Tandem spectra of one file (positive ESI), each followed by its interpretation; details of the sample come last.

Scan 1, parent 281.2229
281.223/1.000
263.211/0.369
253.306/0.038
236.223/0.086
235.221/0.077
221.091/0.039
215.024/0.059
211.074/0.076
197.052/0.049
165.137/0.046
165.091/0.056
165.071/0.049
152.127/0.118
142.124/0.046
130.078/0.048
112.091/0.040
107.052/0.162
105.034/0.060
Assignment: Ion formula probably C16H29N2O2+. This scan alone may not settle the call. Retention time: 209 s.

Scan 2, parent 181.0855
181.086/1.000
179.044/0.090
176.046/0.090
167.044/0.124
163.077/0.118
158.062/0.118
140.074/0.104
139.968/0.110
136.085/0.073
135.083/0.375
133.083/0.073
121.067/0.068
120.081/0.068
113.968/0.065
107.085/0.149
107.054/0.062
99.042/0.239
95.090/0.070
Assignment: Precursor loses CH4S to 133.083, C2H2O3 to 107.085. By mass alone: 120.081 C8H10N+. Possible markers: 120.081 (phenylalanine immonium). Retention time: 218 s.

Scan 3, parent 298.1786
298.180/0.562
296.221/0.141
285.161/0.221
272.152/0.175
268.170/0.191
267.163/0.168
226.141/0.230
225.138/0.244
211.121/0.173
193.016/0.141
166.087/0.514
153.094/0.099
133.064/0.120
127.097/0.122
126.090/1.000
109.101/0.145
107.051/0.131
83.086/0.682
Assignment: By mass alone: 127.097 C5H11N4+, 109.101 C8H13+, 83.086 C6H11+. Retention time: 210 s.

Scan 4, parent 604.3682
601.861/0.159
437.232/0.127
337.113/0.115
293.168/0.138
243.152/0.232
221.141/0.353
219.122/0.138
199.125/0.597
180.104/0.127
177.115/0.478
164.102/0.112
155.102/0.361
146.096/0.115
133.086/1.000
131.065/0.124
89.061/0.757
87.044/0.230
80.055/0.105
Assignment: Composition C30H54NO11+; not identified further. This scan alone may not settle the call. Retention time: 208 s.

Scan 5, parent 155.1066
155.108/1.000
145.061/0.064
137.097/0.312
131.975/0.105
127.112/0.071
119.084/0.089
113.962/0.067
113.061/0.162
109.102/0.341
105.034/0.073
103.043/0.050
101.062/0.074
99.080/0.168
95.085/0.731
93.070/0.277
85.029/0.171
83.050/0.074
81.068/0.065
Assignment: Composition C9H15O2+; not identified further. This scan alone may not settle the call. Retention time: 215 s.
Annotated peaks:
83.050 = C5H7O+
85.029 = C4H5O2+
93.070 = C7H9+
95.085 = C7H11+
99.080 = C6H11O+
109.102 = C8H13+
113.061 = C6H9O2+
127.112 = C8H15O+
155.108 = precursor
Candidates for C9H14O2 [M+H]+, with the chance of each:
Octahydrocoumarin, trans-(-)-, O=C1CCC2CCCCC2O1 (9%)
5-(1-methylcyclobutyl)oxolan-2-one, CC1(C2CCC(=O)O2)CCC1 (5%)
(2-Hydroxymethyl-cyclohexyl)-acetic acid lactone, O=C1CC2CCCCC2CO1 (5%)
not listed (81%)

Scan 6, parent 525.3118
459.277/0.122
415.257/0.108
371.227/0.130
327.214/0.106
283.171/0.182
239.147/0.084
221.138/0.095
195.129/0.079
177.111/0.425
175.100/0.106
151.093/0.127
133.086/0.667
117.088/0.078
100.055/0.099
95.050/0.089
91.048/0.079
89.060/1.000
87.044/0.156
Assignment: By mass alone: 133.086 C6H13O3+, 89.060 C4H9O2+, 87.044 C4H7O2+. Possible markers: 133.086 (polyethylene glycol unit), 89.060 (polyethylene glycol unit). Retention time: 208 s.

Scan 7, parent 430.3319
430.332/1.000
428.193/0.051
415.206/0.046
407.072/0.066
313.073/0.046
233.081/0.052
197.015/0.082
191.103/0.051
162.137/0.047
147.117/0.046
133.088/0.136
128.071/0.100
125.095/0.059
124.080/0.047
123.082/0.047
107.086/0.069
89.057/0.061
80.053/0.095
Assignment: Ion formula probably C27H44NO3+. Retention time: 212 s.

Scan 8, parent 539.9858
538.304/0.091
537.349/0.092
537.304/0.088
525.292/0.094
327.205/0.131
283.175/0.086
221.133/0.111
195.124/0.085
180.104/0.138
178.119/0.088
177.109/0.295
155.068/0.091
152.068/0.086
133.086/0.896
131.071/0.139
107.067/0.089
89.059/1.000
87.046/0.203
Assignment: By mass alone: 133.086 C6H13O3+, 131.071 C6H11O3+, 89.059 C4H9O2+. Possible markers: 133.086 (polyethylene glycol unit), 89.059 (polyethylene glycol unit). Retention time: 209 s.

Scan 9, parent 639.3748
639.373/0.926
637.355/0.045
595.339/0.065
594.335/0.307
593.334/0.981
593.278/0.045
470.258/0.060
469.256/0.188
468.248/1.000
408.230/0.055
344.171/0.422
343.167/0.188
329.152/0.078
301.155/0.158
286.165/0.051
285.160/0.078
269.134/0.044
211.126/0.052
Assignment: Ion formula probably C35H51N4O7+. Retention time: 217 s.
Annotated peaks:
269.134 = C9H21N2O7+
285.160 = C17H21N2O2+
286.165 = C14H24NO5+
301.155 = C17H21N2O3+
343.167 = C22H21N3O+•
344.171 = C16H26NO7+
468.248 = C26H34N3O5+
469.256 = C26H35N3O5+•
593.334 = C33H45N4O6+
639.373 = precursor

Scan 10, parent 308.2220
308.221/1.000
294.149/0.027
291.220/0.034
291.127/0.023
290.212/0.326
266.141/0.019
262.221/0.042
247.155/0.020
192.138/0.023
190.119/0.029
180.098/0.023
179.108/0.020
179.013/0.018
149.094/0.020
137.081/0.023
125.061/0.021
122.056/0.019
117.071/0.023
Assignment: Likely formula C18H29NO3 ([M+H]+, ion C18H30NO3+). Retention time: 214 s.
Annotated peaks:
192.138 = C12H18NO+
290.212 = C18H28NO2+
291.220 = C18H29NO2+•
308.221 = precursor
Candidates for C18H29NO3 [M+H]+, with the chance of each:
O=C(O)CC1(CN2CC3(CCCCC3)CC2=O)CCCCC1 (39%)
1-hydroxy-12-(5-hydroxy-6-methylpyridin-2-yl)dodecan-6-one, Cc1nc(CCCCCCC(=O)CCCCCO)ccc1O (4%)
not listed (57%)

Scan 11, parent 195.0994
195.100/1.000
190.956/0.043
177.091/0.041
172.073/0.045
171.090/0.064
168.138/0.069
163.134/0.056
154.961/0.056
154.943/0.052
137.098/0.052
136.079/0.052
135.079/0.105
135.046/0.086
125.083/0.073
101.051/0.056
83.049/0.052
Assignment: Ion formula probably C9H16NaO3+. This scan alone may not settle the call. Retention time: 216 s.

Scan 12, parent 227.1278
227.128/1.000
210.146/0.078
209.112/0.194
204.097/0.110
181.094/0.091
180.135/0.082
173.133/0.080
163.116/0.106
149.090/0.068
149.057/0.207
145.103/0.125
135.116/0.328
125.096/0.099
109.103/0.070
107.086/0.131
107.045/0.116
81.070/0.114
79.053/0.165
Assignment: Ion formula probably C12H19O4+. Retention time: 211 s.

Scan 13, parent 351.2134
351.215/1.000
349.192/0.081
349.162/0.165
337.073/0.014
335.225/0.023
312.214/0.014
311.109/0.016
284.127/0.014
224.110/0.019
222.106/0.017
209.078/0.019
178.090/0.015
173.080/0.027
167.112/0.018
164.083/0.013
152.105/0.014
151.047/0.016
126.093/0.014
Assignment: Ion formula probably C18H32NaO5+. This scan alone may not settle the call. Retention time: 215 s.

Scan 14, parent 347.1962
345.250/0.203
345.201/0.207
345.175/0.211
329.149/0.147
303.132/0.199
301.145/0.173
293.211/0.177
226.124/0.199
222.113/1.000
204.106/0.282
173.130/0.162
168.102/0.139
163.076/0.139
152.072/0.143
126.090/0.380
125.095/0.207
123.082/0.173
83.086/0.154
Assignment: Ion formula probably C19H27N2O4+. Retention time: 215 s.

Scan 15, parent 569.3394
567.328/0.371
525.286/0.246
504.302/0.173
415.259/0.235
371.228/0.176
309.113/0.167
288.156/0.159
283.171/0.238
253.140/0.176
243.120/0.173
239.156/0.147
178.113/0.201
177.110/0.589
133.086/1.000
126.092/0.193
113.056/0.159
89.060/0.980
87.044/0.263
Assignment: By mass alone: 133.086 C6H13O3+, 126.092 C7H12NO+, 87.044 C4H7O2+. Possible markers: 133.086 (polyethylene glycol unit). Retention time: 212 s.

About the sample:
Organism or sample type: Homo sapiens
Instrument: maXis
Study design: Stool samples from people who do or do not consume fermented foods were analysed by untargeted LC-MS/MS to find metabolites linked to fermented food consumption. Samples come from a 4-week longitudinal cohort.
This injection: material: feces
Title: Danone fermentation study
MassIVE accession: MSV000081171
